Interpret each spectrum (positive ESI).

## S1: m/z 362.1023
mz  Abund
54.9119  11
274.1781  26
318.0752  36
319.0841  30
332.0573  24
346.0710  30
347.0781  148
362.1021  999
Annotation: Ion formula C21H16NO5+; adduct and structure open.

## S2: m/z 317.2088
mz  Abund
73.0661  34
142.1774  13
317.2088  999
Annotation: Ion formula C18H30NaO3+; adduct and structure open. Another ion of the same compound would help confirm this.

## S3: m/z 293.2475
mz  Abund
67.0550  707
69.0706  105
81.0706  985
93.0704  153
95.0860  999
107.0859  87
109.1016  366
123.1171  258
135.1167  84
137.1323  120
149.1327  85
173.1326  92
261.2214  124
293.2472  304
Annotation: A weak lead: FA 18:3 methyl ester, C19H32O2, [M+H]+.
Peaks: m/z 67.0550 C5H7+; m/z 69.0706 C5H9+; m/z 81.0706 C6H9+; m/z 93.0704 C7H9+; m/z 95.0860 C7H11+; m/z 107.0859 C8H11+; m/z 109.1016 C8H13+; m/z 123.1171 C9H15+; m/z 135.1167 C10H15+; m/z 137.1323 C10H17+; m/z 149.1327 C11H17+; m/z 261.2214 C18H29O+; m/z 293.2472 precursor

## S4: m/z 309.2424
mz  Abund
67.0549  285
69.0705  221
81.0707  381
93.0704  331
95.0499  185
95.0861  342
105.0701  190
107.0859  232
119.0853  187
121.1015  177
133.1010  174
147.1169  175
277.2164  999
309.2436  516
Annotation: A weak lead: FA 18:3;O methyl ester, C19H32O3, [M+H]+.
Peaks: m/z 67.0549 C5H7+; m/z 69.0705 C5H9+; m/z 81.0707 C6H9+; m/z 93.0704 C7H9+; m/z 95.0499 C6H7O+; m/z 95.0861 C7H11+; m/z 105.0701 C8H9+; m/z 107.0859 C8H11+; m/z 119.0853 C9H11+; m/z 121.1015 C9H13+; m/z 133.1010 C10H13+; m/z 147.1169 C11H15+; m/z 277.2164 C18H29O2+; m/z 309.2436 precursor

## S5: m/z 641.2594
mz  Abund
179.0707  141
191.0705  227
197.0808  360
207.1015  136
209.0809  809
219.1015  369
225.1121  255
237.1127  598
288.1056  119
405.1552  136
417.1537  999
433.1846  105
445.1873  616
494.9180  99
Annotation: C34H41O12+; most likely C34H40O12 as [M+H]+. No structure assigned. Likely class: Diarylheptanoids.
Peaks: m/z 179.0707 C10H11O3+; m/z 191.0705 C11H11O3+; m/z 197.0808 C10H13O4+; m/z 207.1015 C12H15O3+; m/z 209.0809 C11H13O4+; m/z 219.1015 C13H15O3+; m/z 225.1121 C12H17O4+; m/z 237.1127 C13H17O4+; m/z 405.1552 C21H25O8+; m/z 445.1873 C24H29O8+
Chance of each structure for C34H40O12 [M+H]+: 18% CCCC(=O)C1=C(O)C(Cc2c(O)c(CC3=C(O)C(C)(C)C(=O)C(C(C)=O)=C3O)c(O)c(C(=O)CCC)c2O)=C(O)C(C)(C)C1=O; 5% CCCC(=O)c1c(O)c(Cc2c(O)c(C)c(OC)c(C(C)=O)c2O)c(O)c(Cc2c(O)c(C)c(OC)c(C(=O)CCC)c2O)c1O; 4% CCCC(=O)c1c(O)c(Cc2c(O)c(C)c(OC)c(C(C)=O)c2O)c(O)c(Cc2c(O)c(C(=O)CCC)c(O)c(C)c2OC)c1O (in silico); 4% CCCC(=O)C1C(=O)C(Cc2c(O)c(C)c(OC)c(C(C)=O)c2O)C(=O)C(CC2C(=O)C(C(=O)CCC)C(=O)C(C)(C)C2=O)C1=O; 69% none of these

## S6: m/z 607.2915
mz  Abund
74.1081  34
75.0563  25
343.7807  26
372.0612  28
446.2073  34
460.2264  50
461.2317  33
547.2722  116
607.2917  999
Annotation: Losses from the precursor: C2H4O2 to 547.2722. Tentative formulas, best first: C36H39N4O5+ 0.09.
